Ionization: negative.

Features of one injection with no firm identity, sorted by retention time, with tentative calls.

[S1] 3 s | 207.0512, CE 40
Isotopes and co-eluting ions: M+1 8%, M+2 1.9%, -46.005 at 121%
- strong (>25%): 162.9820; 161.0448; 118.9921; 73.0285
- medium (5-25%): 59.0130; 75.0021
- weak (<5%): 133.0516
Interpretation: Tentative composition C7H11O7-.

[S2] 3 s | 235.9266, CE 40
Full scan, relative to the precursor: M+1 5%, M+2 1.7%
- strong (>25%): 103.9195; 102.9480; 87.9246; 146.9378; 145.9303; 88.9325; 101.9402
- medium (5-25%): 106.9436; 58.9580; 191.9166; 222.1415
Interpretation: Likely inorganic or metal-containing ion.

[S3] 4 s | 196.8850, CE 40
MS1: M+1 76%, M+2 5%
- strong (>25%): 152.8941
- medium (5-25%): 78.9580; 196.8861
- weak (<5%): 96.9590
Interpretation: Likely inorganic or metal-containing ion.

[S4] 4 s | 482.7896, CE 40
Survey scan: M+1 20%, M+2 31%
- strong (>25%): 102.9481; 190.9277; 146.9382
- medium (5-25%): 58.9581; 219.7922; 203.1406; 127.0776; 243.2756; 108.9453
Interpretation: Likely inorganic or metal-containing ion.

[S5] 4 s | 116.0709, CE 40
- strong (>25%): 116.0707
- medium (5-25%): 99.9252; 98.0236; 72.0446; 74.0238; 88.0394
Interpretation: Ion C5H10NO2-, likely [M-H]- of C5H11NO2; structure open. The spectrum may be mixed.

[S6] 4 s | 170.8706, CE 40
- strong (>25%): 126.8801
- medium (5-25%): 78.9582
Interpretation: Likely inorganic or metal-containing ion.

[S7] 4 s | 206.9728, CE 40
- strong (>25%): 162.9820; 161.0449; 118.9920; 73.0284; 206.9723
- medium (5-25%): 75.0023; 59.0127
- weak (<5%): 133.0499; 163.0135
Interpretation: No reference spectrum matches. No confident formula. Neutral losses: CO2 to 162.9820. The spectrum may be mixed.

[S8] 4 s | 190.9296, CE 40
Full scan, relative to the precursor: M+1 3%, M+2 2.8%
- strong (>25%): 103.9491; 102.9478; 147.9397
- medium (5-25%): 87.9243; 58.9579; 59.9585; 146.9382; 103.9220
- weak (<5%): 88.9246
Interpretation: Likely inorganic or metal-containing ion.
